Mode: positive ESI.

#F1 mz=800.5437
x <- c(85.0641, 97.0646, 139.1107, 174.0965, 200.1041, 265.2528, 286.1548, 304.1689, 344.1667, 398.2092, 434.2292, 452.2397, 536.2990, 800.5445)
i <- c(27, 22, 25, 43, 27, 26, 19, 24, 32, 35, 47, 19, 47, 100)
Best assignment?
Tentative composition C43H79NO10P+. Class: Glycerophospholipids. Confidence 0.57. RT = 1258 s.
Peak assignments: 85.0641 = C5H9O+; 97.0646 = C6H9O+; 139.1107 = C9H15O+; 200.1041 = C6H19NO4P+; 265.2528 = C18H33O+; 286.1548 = C14H25NO3P+; 304.1689 = C21H22NO+; 434.2292 = C20H37NO7P+; 452.2397 = C20H39NO8P+; 536.2990 = C25H47NO9P+; 800.5445 = C43H79NO10P+ precursor

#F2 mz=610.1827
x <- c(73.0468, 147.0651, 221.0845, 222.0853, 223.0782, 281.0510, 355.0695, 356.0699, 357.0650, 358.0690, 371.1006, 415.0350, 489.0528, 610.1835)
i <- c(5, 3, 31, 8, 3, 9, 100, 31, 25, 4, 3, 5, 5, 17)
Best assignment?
Reads as siloxane background ion. Confidence 0.95. RT = 1308 s

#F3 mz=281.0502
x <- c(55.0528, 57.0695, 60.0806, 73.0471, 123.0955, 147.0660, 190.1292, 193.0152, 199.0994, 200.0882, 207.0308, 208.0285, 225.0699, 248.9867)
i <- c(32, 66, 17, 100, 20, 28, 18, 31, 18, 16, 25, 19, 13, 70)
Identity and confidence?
Fragments with one fitting formula: 60.0806 C3H10N+, 57.0695 C4H9+. RT = 1286 s

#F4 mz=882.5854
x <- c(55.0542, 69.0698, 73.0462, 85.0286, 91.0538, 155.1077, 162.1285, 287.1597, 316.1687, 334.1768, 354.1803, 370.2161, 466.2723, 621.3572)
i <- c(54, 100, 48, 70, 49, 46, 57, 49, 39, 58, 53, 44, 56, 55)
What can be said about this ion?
Fragments with one fitting formula: 162.1285 C11H16N+, 91.0538 C7H7+, 85.0286 C4H5O2+, 69.0698 C5H9+, 55.0542 C4H7+. RT = 1263 s

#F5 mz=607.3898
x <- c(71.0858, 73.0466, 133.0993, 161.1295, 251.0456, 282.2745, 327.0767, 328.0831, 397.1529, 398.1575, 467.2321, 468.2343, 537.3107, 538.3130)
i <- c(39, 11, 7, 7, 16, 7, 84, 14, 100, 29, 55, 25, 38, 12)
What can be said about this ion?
Tentative composition C38H56O4P+. A better scan would help confirm this. Confidence 0.73. RT = 1266 s.
Peak assignments: 71.0858 = C5H11+; 251.0456 = C12H12O4P+; 327.0767 = C18H16O4P+; 467.2321 = C28H36O4P+; 537.3107 = C33H46O4P+ (loss of C5H10)

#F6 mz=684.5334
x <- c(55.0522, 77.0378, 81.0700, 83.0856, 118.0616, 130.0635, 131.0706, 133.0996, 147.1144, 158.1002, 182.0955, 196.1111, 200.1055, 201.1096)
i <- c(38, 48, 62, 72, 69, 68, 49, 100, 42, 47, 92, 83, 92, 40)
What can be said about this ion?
Fragments with one fitting formula: 131.0706 C6H11O3+, 83.0856 C6H11+, 81.0700 C6H9+, 77.0378 C6H5+. RT = 1277 s

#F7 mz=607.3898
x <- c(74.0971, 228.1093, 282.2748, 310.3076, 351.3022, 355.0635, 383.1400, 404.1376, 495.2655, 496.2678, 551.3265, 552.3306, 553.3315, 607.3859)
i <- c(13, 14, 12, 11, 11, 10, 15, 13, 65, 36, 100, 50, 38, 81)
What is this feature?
Losses from the precursor: C4H8 to 551.3265. Fragments with one fitting formula: 74.0971 C4H12N+. RT = 1337 s

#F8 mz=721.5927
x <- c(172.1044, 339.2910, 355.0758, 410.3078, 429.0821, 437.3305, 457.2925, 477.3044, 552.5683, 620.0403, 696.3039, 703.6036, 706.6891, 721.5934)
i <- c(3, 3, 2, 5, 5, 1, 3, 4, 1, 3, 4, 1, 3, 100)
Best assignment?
Tentative composition C42H82NaO7+. A better scan would help confirm this. RT = 1293 s

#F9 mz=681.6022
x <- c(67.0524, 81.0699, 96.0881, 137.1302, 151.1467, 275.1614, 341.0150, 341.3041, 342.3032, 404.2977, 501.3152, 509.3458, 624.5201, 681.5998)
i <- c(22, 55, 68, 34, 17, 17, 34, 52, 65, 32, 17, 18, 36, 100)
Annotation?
Ion formula C42H81O6+; adduct and structure open. A better scan would help confirm this. Much of the strong signal is not assigned to this ion. RT = 1300 s

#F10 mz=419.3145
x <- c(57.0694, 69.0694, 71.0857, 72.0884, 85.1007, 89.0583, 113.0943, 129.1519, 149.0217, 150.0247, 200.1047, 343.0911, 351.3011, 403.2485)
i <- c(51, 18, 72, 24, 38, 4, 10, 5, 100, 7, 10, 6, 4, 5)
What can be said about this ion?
Tentative composition C26H43O4+. A better scan would help confirm this. Confidence 0.87. RT = 1296 s.
Peak assignments: 57.0694 = C4H9+; 69.0694 = C5H9+; 71.0857 = C5H11+; 85.1007 = C6H13+
Structure candidates for C26H42O4 [M+H]+, most likely first: Octyl decyl phthalate, CCCCCCCCCCOC(=O)c1ccccc1C(=O)OCCCCCCCC (11%); Dinonyl phthalate, CCCCCCCCCOC(=O)c1ccccc1C(=O)OCCCCCCCCC (5%); Diisononyl phthalate, CC(C)CCCCCCOC(=O)c1ccccc1C(=O)OCCCCCCC(C)C (5%); 1-O-heptyl 2-O-undecyl benzene-1,2-dicarboxylate, CCCCCCCCCCCOC(=O)c1ccccc1C(=O)OCCCCCCC (3%); bis(3,4,4-trimethylhexyl) benzene-1,2-dicarboxylate, CCC(C)(C)C(C)CCOC(=O)c1ccccc1C(=O)OCCC(C)C(C)(C)CC (3%); none of these (73%)

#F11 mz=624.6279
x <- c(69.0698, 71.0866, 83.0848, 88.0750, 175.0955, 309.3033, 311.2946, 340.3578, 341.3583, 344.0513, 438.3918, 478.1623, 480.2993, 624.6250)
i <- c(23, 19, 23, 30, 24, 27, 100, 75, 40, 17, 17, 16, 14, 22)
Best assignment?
Tentative composition C40H82NO3+. Confidence 0.87. RT = 1314 s.
Peak assignments: 69.0698 = C5H9+; 83.0848 = C6H11+; 311.2946 = C20H39O2+; 340.3578 = C22H46NO+; 624.6250 = C40H82NO3+ precursor

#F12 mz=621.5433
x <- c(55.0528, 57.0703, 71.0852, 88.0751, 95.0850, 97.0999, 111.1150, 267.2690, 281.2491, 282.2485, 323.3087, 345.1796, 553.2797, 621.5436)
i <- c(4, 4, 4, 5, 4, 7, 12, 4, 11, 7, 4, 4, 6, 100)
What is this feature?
Tentative composition C39H73O5+. RT = 1336 s

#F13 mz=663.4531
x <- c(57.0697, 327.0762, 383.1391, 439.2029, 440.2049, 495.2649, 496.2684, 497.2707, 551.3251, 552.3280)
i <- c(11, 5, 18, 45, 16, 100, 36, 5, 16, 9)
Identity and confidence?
Likely Tris(2,4-di-tert-butylphenyl)phosphate, CC(C)(C)c1ccc(OP(=O)(Oc2ccc(C(C)(C)C)cc2C(C)(C)C)Oc2ccc(C(C)(C)C)cc2C(C)(C)C)c(C(C)(C)C)c1 (C42H63O4P, [M+H]+). Class: Organic phosphoric acids and derivatives. Confidence 0.83. RT = 1320 s.
Peak assignments: 57.0697 = C4H9+; 327.0762 = C18H16O4P+; 383.1391 = C22H24O4P+; 439.2029 = C26H32O4P+; 495.2649 = C30H40O4P+; 551.3251 = C34H48O4P+
Structure candidates for C42H63O4P [M+H]+, most likely first: Tris(2,4-di-tert-butylphenyl)phosphate, CC(C)(C)c1ccc(OP(=O)(Oc2ccc(C(C)(C)C)cc2C(C)(C)C)Oc2ccc(C(C)(C)C)cc2C(C)(C)C)c(C(C)(C)C)c1 (83%); none of these (17%)

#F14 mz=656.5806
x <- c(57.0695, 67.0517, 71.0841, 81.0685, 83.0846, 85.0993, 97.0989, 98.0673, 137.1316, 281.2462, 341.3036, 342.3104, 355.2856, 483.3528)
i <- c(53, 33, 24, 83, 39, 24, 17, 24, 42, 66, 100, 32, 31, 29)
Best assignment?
Tentative composition C39H78NO6+. Confidence 0.87. RT = 1346 s.
Peak assignments: 57.0695 = C4H9+; 83.0846 = C6H11+; 137.1316 = C10H17+; 281.2462 = C18H33O2+; 341.3036 = C21H41O3+; 355.2856 = C21H39O4+

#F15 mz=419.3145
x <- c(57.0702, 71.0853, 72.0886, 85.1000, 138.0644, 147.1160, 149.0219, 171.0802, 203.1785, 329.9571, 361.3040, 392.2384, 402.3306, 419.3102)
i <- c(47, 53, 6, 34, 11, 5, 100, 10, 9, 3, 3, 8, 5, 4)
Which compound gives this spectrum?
Ion C26H43O4+, likely [M+H]+ of C26H42O4; structure open. Class: Benzene and substituted derivatives. A better scan would help confirm this. Confidence 0.85. RT = 1319 s.
Peak assignments: 57.0702 = C4H9+; 71.0853 = C5H11+; 85.1000 = C6H13+; 147.1160 = C11H15+; 171.0802 = C12H11O+; 203.1785 = C15H23+; 419.3102 = C26H43O4+ precursor
Structure candidates for C26H42O4 [M+H]+, most likely first: Diisononyl phthalate, CC(C)CCCCCCOC(=O)c1ccccc1C(=O)OCCCCCCC(C)C (16%); Octyl decyl phthalate, CCCCCCCCCCOC(=O)c1ccccc1C(=O)OCCCCCCCC (3%); CC(C)CCCCCCCOC(=O)c1ccccc1C(=O)OCCCCCC(C)C (3%); none of these (78%)

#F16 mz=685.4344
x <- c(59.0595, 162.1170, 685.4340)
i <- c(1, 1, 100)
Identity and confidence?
Ion formula C42H63NaO4P+; adduct and structure open. Another ion of the same compound would help confirm this. RT = 1324 s

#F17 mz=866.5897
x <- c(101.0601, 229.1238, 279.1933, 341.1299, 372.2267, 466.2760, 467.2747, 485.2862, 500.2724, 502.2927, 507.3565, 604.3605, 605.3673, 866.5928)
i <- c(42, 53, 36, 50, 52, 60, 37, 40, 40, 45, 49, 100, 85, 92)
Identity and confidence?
Tentative composition C48H85NO10P+. A better scan would help confirm this. Confidence 0.73. RT = 1302 s.
Peak assignments: 101.0601 = C5H9O2+; 279.1933 = C17H27O3+; 502.2927 = C25H45NO7P+; 507.3565 = C30H52O4P+; 604.3605 = C30H55NO9P+; 866.5928 = C48H85NO10P+ precursor

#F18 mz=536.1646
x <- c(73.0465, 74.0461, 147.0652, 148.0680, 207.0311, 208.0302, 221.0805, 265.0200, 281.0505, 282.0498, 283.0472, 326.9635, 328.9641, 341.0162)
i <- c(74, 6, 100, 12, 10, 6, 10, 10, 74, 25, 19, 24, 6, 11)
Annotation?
Reads as siloxane background ion. Confidence 0.95. RT = 1254 s

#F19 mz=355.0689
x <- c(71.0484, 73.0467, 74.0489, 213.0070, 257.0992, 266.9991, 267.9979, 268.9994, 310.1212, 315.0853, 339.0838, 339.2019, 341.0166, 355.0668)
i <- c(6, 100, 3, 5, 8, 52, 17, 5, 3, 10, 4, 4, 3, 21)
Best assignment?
Reads as siloxane background ion. Confidence 0.95. RT = 1281 s

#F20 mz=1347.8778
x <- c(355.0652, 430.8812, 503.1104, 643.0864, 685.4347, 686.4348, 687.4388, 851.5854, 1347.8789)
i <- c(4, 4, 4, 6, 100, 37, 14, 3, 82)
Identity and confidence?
Ion formula C84H126NaO8P2+; adduct and structure open. Another ion of the same compound would help confirm this. Much of the strong signal is not assigned to this ion. RT = 1324 s

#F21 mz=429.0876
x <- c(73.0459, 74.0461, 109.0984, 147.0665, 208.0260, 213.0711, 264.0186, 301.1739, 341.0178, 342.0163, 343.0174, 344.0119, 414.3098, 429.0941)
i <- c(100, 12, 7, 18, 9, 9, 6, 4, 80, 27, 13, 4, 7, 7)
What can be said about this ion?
Reads as siloxane background ion. Confidence 0.95. RT = 1284 s

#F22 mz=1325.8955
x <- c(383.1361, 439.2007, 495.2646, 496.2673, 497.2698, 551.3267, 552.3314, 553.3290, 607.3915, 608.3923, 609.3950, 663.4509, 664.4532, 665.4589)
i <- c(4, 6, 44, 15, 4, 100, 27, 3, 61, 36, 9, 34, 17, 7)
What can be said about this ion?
Ion formula C84H127O8P2+; adduct and structure open. Another ion of the same compound would help confirm this. Much of the strong signal is not assigned to this ion. RT = 1324 s

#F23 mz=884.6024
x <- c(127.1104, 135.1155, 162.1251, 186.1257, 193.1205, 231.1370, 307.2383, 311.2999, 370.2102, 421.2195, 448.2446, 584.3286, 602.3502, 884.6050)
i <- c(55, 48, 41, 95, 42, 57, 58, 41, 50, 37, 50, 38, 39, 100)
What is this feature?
No confident match or formula. RT = 1313 s

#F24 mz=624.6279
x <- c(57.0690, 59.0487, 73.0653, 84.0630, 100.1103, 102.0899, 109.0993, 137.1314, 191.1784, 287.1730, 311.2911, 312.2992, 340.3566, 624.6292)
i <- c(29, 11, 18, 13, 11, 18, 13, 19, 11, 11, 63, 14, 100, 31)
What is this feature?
Tentative composition C40H82NO3+. Confidence 0.86. RT = 1285 s.
Peak assignments: 57.0690 = C4H9+; 59.0487 = C3H7O+; 73.0653 = C4H9O+; 137.1314 = C10H17+; 191.1784 = C14H23+; 340.3566 = C22H46NO+; 624.6292 = C40H82NO3+ precursor
Structure candidates for C40H81NO3 [M+H]+, most likely first: 2-[2-hydroxyethyl(octadecyl)amino]ethyl octadecanoate, CCCCCCCCCCCCCCCCCCN(CCO)CCOC(=O)CCCCCCCCCCCCCCCCC (7%); none of these (93%)

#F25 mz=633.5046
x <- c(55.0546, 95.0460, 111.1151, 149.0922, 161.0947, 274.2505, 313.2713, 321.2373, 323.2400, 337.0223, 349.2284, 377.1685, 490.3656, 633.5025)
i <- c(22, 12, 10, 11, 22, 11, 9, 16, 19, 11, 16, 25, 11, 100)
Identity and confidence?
Tentative composition C34H69N2O8+. A better scan would help confirm this. RT = 1286 s

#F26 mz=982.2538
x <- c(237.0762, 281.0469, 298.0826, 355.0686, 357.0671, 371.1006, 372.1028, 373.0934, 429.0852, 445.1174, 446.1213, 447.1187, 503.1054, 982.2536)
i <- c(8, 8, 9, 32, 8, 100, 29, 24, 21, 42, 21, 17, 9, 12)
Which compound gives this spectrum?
Reads as siloxane background ion. A better scan would help confirm this. Confidence 0.93. RT = 1340 s

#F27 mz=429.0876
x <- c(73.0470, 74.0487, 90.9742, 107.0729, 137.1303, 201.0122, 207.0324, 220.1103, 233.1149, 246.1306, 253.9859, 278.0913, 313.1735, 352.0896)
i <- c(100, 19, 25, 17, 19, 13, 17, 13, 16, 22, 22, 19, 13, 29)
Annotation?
Reads as siloxane background ion. A better scan would help confirm this. Confidence 0.93. RT = 1318 s

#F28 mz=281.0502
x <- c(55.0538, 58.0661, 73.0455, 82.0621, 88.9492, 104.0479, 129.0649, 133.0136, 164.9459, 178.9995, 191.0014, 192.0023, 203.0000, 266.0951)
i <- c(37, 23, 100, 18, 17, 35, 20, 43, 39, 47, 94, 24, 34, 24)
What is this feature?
Reads as siloxane background ion. A better scan would help confirm this. Confidence 0.91. RT = 1309 s

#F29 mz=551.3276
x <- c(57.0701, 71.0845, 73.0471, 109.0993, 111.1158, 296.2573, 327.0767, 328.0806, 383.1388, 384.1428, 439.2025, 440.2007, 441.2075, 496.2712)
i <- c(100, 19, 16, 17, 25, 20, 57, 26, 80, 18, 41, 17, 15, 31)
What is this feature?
Tentative composition C34H48O4P+. Confidence 0.80. RT = 1334 s.
Peak assignments: 57.0701 = C4H9+; 71.0845 = C5H11+; 111.1158 = C8H15+; 327.0767 = C18H16O4P+; 383.1388 = C22H24O4P+; 439.2025 = C26H32O4P+; 496.2712 = C30H41O4P+•

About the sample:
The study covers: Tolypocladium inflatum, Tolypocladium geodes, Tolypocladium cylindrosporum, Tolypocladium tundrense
MS platform: 6545 Q-TOF LC/MS
Preparation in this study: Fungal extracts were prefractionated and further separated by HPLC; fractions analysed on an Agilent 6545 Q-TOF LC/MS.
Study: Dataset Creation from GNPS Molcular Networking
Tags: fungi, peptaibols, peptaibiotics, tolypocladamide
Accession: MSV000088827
